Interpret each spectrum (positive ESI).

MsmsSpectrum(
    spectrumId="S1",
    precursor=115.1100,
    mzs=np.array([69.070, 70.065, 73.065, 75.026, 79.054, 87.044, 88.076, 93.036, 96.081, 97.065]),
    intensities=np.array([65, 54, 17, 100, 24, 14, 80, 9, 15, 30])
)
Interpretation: Small ions: 70.065 C4H8N+, 69.070 C5H9+. Possible markers: 70.065 (proline immonium). Eluted at 127 s.

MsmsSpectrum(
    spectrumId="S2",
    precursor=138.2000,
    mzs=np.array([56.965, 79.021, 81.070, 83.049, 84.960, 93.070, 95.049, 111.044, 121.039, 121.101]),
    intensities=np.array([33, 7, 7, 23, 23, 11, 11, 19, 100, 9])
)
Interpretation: No confident match or formula. Eluted at 87 s.

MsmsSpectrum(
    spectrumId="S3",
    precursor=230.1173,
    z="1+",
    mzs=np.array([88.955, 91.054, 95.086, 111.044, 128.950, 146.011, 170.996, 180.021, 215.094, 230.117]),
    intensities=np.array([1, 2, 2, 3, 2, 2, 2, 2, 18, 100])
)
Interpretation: C14H16NO2+; most likely C14H15NO2 as [M+H]+. No structure assigned. Confidence 0.76. Eluted at 127 s.

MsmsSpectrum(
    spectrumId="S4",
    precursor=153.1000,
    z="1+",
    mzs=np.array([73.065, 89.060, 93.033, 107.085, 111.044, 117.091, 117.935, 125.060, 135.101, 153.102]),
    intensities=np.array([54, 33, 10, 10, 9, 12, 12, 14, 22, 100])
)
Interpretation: No annotation. Eluted at 144 s.

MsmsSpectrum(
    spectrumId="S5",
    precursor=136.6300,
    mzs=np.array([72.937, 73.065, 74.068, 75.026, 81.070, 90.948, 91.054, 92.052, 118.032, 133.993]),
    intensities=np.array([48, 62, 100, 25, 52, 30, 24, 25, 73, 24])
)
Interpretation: Unknown. Eluted at 151 s.

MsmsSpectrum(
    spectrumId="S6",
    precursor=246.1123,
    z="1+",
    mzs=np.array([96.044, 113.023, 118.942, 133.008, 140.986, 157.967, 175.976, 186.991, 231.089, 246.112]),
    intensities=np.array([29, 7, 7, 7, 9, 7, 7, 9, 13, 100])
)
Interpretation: Tentative composition C14H16NO3+. Eluted at 100 s.

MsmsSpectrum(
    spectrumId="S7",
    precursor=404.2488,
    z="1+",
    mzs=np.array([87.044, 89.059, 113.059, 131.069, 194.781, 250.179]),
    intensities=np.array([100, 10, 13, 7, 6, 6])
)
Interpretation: Small ions: 89.059 C4H9O2+, 87.044 C4H7O2+. Formula candidates: C20H38NO5S+ (90% of fragment height). Eluted at 206 s.

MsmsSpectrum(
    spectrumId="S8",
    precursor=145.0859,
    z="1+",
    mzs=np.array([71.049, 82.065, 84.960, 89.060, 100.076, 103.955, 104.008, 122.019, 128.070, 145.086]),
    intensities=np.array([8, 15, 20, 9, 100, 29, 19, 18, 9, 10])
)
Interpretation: C7H13O3+; most likely C7H12O3 as [M+H]+. No structure assigned. Some main peaks are unassigned, so the spectrum may be mixed. Eluted at 220 s.

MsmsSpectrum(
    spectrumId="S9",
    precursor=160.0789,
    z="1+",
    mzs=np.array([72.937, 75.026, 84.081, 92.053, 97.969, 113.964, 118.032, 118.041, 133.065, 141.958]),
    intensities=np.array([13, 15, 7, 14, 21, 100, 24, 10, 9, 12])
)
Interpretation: Mass differences fit C3H6 to 118.032. Small ions: 84.081 C5H10N+. Eluted at 80 s.

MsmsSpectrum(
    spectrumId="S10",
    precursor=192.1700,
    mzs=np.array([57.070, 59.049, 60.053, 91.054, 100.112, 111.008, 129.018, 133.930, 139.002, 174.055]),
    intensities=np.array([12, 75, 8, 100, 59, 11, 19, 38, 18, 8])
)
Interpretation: Small ions: 100.112 C6H14N+, 59.049 C3H7O+, 57.070 C4H9+. Formula candidates: C8H22N3O2+ (54% of fragment height). Eluted at 113 s.

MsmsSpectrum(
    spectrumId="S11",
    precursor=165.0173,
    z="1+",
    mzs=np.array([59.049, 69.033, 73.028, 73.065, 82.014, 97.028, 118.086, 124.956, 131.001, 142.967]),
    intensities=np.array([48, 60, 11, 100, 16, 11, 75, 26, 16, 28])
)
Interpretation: Small ions: 73.028 C3H5O2+. Eluted at 81 s.

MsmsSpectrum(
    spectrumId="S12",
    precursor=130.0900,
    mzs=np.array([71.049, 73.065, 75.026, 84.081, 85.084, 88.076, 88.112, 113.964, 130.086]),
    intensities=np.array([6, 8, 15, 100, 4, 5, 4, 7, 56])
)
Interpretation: Not annotated. Eluted at 171 s.

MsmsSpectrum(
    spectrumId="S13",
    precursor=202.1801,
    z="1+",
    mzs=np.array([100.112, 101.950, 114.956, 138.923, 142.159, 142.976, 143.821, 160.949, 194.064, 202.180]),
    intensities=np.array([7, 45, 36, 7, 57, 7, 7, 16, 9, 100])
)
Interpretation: Mass differences fit C2H4O2 to 142.159. Tentative composition C11H24NO2+. Eluted at 148 s.

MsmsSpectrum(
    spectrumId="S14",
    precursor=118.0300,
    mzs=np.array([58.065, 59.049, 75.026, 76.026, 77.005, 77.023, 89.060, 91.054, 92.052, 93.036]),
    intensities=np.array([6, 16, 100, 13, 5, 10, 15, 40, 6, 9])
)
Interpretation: Tentative composition C4H8NOS+. Confidence 0.84. Eluted at 139 s.

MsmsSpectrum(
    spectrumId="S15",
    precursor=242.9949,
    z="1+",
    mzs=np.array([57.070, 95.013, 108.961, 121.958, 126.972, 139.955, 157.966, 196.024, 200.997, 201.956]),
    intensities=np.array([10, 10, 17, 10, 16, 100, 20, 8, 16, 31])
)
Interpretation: Not annotated. Eluted at 224 s.

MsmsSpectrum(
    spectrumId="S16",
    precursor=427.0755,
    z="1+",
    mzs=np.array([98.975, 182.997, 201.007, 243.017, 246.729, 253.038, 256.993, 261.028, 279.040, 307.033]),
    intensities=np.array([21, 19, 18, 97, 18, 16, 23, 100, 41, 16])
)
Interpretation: No confident match or formula. Eluted at 76 s.

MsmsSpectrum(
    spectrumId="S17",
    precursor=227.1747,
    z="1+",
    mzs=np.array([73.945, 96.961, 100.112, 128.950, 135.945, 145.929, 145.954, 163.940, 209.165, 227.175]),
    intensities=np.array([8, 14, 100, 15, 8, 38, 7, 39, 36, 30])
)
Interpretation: Mass differences fit H2O to 209.165. Small ions: 100.112 C6H14N+. Eluted at 199 s.

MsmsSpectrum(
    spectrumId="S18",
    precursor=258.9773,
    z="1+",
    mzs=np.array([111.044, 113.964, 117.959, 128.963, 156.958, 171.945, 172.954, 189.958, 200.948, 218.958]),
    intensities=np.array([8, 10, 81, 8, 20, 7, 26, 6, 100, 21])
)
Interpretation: Likely inorganic or metal-containing ion. Confidence 0.80. Eluted at 105 s.

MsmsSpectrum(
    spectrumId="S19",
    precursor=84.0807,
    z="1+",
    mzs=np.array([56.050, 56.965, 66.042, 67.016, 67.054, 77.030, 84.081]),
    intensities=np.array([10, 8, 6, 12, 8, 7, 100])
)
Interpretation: Mass differences fit NH3 to 67.054, C2H4 to 56.050. C5H10N+; most likely C5H9N as [M+H]+. No structure assigned. Eluted at 165 s.

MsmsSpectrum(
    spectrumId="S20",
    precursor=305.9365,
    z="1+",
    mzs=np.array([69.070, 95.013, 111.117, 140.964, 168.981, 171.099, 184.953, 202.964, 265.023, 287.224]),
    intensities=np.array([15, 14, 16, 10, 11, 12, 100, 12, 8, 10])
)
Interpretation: Small ions: 95.013 C5H3O2+, 69.070 C5H9+. Eluted at 227 s.

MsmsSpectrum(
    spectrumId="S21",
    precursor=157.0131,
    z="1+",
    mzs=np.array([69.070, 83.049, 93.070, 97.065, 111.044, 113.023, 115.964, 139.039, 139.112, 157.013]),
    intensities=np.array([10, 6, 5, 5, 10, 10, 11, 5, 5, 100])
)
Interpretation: Mass differences fit CO2 to 113.023. Eluted at 140 s.

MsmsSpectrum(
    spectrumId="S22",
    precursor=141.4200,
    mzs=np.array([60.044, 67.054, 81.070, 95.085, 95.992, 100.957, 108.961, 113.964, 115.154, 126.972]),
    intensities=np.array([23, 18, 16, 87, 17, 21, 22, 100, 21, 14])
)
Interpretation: No confident match or formula. Eluted at 169 s.

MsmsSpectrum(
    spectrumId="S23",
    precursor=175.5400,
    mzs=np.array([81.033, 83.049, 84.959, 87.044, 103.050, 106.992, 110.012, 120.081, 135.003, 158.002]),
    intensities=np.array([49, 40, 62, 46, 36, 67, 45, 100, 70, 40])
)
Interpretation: No annotation. Eluted at 97 s.

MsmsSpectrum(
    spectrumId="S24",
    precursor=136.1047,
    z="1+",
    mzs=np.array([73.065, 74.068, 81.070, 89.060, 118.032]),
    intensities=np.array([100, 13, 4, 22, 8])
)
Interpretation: [M+H]+ of C6H14O3, probably 2-(2-Ethoxyethoxy)ethanol, CCOCCOCCO. Class: Organooxygen compounds. The selected precursor is its M+1 isotope peak. Confidence 0.76. Eluted at 137 s.

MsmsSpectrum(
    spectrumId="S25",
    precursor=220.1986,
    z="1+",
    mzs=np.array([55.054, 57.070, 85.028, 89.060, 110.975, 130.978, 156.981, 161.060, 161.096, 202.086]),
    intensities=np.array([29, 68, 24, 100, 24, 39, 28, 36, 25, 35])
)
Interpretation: Not annotated. Eluted at 101 s.

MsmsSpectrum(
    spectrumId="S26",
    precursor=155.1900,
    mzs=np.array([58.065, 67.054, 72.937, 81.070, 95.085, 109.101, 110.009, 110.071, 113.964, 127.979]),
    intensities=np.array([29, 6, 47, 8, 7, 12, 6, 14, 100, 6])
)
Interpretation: Unknown. Eluted at 76 s.

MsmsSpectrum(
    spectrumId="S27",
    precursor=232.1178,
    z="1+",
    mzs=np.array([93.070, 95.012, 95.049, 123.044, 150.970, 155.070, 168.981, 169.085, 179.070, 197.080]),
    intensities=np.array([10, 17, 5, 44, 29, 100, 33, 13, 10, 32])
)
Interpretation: Mass differences fit H2O + NH3 to 197.080. Tentative composition C10H18NO5+. Confidence 0.83. Eluted at 224 s.

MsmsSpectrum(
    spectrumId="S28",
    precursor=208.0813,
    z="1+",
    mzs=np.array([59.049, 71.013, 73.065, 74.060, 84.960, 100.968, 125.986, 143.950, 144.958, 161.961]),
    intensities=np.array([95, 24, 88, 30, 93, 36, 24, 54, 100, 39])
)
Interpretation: The ion is C7H14NO6+. A better scan would help confirm this. Some main peaks are unassigned, so the spectrum may be mixed. Eluted at 95 s.

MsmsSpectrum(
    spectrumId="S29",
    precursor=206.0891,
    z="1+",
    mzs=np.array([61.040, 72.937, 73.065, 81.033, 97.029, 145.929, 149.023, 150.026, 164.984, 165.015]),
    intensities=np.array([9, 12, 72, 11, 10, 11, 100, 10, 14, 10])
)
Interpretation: Tentative composition C12H13O3+. The selected precursor is its M+1 isotope peak. Confidence 0.64. Eluted at 87 s.

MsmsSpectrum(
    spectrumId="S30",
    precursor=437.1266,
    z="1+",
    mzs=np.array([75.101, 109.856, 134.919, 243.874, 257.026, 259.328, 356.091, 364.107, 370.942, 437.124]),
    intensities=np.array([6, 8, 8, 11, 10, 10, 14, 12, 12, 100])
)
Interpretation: Tentative composition C15H26NaO13+. A better scan would help confirm this. Eluted at 76 s.

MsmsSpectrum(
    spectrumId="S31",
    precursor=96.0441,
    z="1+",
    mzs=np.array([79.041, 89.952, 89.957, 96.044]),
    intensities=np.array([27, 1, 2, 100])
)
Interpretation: C5H6NO+; most likely C5H5NO as [M+H]+. No structure assigned. Confidence 0.77. Eluted at 101 s.
Structure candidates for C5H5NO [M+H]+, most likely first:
0.15 Pyridine-N-oxide, [O-][n+]1ccccc1
0.85 none of these

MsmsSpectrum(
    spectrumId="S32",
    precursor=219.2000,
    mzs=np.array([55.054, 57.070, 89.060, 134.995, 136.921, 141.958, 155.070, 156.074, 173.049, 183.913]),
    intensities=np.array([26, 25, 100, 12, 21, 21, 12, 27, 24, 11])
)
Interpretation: Unknown. Eluted at 193 s.

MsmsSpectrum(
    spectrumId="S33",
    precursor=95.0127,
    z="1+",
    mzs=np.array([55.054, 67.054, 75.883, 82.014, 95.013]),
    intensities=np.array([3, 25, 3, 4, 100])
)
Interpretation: Tentative composition C5H3O2+. Eluted at 226 s.

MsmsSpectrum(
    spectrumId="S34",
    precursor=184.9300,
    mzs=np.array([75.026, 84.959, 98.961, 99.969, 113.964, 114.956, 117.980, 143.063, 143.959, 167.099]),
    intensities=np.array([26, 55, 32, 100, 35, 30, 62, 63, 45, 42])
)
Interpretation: No annotation. Eluted at 102 s.

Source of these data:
The study covers: Bacteria, Fungi
Mass spectrometer: Q Exactive Plus
Material: wood shavings extract
Method: reverse phase LC-MS/MS, Q Exactive Plus
Extract: 50% methanol soak
Data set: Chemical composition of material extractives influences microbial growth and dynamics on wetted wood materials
